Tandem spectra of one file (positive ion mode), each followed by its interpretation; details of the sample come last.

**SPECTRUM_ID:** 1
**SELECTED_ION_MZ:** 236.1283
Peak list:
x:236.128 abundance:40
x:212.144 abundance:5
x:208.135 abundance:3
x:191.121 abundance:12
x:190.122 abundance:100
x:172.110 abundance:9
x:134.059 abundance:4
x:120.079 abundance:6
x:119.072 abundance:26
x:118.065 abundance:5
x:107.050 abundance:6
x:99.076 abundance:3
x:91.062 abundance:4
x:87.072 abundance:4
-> Ion C13H18NO3+, likely [M+H]+ of C13H17NO3; structure open. This scan alone may not settle the call. RT 1.8 min.
Peaks:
  m/z 236.128 C13H18NO3+ (precursor)
  m/z 190.122 C12H16NO+ (CH2O2 lost)
  m/z 119.072 C8H9N+•
  m/z 118.065 C8H8N+ (C5H10O3 lost)
  m/z 107.050 C7H7O+ (C6H11NO2 lost)

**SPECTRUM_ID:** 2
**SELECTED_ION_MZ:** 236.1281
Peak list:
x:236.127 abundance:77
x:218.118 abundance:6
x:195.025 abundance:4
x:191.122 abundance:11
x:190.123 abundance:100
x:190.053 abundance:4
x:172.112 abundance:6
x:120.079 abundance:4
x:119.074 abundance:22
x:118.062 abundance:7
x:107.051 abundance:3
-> Ion C13H18NO3+, likely [M+H]+ of C13H17NO3; structure open. This scan alone may not settle the call. RT 1.8 min.
Peaks:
  m/z 236.127 C13H18NO3+ (precursor)
  m/z 218.118 C13H16NO2+ (H2O lost)
  m/z 190.123 C12H16NO+ (CH2O2 lost)
  m/z 172.112 C12H14N+ (CH2O2 + H2O lost)

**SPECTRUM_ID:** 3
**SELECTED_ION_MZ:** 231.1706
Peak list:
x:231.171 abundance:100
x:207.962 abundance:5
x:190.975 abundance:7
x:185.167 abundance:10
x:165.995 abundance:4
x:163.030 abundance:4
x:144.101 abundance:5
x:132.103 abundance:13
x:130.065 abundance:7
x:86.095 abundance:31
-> Ion formula probably C11H23N2O3+. RT 1.9 min.

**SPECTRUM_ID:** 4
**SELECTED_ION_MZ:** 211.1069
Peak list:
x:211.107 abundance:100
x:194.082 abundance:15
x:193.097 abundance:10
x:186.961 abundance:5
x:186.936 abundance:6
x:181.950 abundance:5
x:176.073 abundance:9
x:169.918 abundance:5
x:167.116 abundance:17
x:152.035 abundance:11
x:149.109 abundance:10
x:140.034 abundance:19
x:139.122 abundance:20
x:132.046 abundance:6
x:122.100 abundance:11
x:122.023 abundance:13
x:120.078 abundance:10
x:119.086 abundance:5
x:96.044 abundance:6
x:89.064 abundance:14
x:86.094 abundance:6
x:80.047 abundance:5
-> Ion formula C10H15N2O3+; adduct and structure open. This scan alone may not settle the call. RT 2.1 min.

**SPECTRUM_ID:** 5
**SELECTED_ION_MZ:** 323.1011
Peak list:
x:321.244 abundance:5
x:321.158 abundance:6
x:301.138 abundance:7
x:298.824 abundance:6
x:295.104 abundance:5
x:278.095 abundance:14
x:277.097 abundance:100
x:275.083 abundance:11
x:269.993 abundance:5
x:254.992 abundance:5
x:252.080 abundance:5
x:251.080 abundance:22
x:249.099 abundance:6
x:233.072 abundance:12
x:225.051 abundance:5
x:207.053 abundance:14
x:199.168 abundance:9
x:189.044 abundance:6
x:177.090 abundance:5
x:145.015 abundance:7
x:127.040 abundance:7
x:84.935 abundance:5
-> Ion formula probably C11H20N2O7P+. This scan alone may not settle the call. RT 2.0 min.

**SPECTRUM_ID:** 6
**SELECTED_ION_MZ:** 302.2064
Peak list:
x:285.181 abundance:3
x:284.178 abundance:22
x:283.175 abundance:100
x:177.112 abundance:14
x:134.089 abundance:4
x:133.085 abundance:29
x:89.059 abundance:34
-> Probably not a sample metabolite as such: magnesium adduct ion, MgC16H31O2Na+. RT 2.2 min.

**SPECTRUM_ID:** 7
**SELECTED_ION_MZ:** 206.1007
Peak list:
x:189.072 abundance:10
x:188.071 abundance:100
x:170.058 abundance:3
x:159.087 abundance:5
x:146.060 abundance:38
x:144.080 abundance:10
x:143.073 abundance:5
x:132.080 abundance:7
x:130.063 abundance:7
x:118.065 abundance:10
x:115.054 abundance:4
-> [M+H]+ of C11H12N2O2, probably Tryptophan, NC(Cc1c[nH]c2ccccc12)C(=O)O. Class: Indoles and derivatives. What was isolated is the M+1 isotope of that ion. RT 1.6 min.

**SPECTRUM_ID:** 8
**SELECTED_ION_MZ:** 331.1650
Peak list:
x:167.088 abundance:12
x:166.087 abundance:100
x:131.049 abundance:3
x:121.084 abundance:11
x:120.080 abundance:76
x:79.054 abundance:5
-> [2M+H]+ of C9H11NO2, probably Phenylalanine, NC(Cc1ccccc1)C(=O)O. Another ion of the same compound would help confirm this. RT 0.8 min.
Peaks:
  m/z 166.087 C9H12NO2+ (C9H11NO2 lost)
  m/z 120.080 C8H10N+ phenylalanine immonium
  m/z 79.054 C6H7+ from *c1ccccc1

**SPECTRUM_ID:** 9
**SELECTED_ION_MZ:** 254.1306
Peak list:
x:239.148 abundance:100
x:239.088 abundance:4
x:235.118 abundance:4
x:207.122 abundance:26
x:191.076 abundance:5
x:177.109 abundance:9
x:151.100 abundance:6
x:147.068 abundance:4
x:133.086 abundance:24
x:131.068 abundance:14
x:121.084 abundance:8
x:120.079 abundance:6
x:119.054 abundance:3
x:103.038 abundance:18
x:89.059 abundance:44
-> Formula: undetermined. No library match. RT 1.9 min.

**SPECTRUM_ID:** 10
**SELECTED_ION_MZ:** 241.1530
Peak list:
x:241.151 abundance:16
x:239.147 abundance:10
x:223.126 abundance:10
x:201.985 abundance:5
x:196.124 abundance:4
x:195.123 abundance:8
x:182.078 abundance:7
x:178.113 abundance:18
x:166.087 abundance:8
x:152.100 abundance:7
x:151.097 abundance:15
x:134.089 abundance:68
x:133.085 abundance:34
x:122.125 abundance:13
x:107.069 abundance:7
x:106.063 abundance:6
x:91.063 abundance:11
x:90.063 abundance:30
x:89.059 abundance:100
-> Low-mass fragments fit 89.059 C4H9O2+. Formula: undetermined. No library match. RT 2.0 min.

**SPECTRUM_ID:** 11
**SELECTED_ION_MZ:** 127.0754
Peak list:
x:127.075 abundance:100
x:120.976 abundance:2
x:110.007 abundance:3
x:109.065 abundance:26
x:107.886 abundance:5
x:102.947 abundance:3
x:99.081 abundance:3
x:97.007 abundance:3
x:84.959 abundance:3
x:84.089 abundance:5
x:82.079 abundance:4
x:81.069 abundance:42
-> Ion formula probably C7H11O2+. This scan alone may not settle the call. RT 0.6 min.

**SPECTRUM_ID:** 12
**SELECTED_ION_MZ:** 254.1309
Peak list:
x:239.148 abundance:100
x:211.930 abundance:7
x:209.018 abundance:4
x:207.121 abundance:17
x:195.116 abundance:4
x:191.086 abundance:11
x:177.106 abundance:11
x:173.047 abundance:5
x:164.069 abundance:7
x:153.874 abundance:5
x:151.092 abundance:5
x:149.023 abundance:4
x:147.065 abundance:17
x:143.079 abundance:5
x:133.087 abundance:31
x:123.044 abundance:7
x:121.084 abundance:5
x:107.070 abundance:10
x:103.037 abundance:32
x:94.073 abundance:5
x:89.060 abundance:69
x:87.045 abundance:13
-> Formula: undetermined. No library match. RT 1.9 min.

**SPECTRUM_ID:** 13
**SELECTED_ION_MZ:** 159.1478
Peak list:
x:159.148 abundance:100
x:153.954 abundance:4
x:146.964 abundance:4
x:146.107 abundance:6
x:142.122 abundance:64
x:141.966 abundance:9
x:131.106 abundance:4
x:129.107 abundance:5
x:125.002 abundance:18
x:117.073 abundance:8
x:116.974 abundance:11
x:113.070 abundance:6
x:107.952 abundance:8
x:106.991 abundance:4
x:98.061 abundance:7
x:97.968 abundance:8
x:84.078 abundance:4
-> Precursor loses NH3 to 142.122. Low-mass fragments fit 142.122 C8H16NO+. Formula: undetermined. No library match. RT 0.6 min.

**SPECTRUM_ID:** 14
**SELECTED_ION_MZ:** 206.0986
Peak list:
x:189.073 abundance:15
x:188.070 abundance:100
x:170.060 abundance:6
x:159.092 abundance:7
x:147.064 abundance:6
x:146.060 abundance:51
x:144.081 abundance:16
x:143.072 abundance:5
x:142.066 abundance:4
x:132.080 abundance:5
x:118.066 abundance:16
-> Low-mass fragments fit 144.081 C10H10N+. Formula: undetermined. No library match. RT 1.7 min.

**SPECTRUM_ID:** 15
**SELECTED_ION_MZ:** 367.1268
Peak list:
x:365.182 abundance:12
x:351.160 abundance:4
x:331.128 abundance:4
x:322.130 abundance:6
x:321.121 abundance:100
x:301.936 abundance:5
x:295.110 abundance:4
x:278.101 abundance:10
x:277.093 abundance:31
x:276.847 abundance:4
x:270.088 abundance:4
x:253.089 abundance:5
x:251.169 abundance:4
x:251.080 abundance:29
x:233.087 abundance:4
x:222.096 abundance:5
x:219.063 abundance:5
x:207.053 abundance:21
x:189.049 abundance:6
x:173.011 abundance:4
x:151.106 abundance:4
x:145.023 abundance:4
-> Ion C18H18F3N2O3+, likely [M+H]+ of C18H17F3N2O3; structure open. This scan alone may not settle the call. RT 2.2 min.
Candidates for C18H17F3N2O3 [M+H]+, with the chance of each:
  Ridogrel, O=C(O)CCCCON=C(c1cccnc1)c1cccc(C(F)(F)F)c1 25%
  something else 75%
Peaks:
  m/z 321.121 C17H16F3N2O+ (CH2O2 lost)
  m/z 278.101 C12H15F3NO3+ (C6H3N lost)
  m/z 251.080 C13H10F3N2+ (C5H8O3 lost)
  m/z 219.063 C10H10F3O2+ (C8H8N2O lost)
  m/z 189.049 C4H8F3N2O3+ (C14H10 lost)

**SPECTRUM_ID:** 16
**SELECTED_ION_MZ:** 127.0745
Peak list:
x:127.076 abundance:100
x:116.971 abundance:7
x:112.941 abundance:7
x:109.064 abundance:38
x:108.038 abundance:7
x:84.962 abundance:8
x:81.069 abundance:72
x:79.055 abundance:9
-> Precursor loses H2O to 109.064, CH2O2 to 81.069. Low-mass fragments fit 79.055 C6H7+. Formula: undetermined. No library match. RT 0.6 min.

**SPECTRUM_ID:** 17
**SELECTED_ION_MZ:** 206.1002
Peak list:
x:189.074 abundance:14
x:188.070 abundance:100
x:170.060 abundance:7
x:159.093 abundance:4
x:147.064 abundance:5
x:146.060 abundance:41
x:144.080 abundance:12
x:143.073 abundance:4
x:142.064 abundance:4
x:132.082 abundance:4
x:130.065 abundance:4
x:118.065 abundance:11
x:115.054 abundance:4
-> [M+H]+ of C11H12N2O2, probably Tryptophan, NC(Cc1c[nH]c2ccccc12)C(=O)O. What was isolated is the M+1 isotope of that ion. RT 1.7 min.

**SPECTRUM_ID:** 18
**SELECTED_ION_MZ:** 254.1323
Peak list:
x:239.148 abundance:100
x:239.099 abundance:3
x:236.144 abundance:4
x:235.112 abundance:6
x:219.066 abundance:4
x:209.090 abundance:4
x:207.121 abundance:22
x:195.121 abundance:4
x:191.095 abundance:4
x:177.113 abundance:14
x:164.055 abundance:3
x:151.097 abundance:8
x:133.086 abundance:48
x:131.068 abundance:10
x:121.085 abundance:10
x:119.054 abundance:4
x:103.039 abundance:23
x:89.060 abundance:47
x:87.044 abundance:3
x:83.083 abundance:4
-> Formula: undetermined. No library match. RT 2.0 min.

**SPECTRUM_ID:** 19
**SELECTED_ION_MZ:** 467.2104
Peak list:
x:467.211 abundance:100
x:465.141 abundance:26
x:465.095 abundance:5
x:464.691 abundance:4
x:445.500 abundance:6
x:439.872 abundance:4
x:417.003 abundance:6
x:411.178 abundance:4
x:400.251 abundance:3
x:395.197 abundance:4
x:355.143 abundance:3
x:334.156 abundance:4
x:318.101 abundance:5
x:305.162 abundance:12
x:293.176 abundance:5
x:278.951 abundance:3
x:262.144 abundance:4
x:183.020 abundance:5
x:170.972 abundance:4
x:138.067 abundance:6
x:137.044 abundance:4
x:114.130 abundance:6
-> Ion formula probably C18H36NaO12+. This scan alone may not settle the call. RT 2.2 min.

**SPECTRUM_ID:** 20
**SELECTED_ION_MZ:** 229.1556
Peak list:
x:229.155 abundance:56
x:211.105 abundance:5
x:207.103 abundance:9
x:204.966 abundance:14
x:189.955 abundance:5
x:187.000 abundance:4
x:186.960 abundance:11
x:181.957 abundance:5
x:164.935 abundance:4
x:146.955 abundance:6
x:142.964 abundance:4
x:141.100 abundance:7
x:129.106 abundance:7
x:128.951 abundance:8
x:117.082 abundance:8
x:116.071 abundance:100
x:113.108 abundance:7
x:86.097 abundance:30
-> Low-mass fragments fit 116.071 C5H10NO2+, 86.097 C5H12N+. Formula: undetermined. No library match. RT 2.0 min.

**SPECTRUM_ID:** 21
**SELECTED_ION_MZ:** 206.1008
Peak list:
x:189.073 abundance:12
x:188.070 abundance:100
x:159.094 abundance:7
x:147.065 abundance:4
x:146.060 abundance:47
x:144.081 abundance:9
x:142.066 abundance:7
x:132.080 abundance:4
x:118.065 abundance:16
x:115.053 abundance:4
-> [M+H]+ of C11H12N2O2, probably Tryptophan, NC(Cc1c[nH]c2ccccc12)C(=O)O. What was isolated is the M+1 isotope of that ion. RT 1.6 min.

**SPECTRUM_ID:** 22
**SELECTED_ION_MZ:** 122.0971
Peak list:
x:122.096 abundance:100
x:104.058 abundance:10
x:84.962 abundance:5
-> Ion formula probably C8H12N+. RT 0.9 min.

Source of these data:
Species: Homo sapiens
Mass spectrometer: maXis impact HD
Study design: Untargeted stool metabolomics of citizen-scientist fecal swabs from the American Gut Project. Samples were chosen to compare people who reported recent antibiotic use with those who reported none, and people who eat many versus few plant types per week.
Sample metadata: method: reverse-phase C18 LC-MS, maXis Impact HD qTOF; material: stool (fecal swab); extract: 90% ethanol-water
Data set: American Gut Phase 1 - Metabolomics
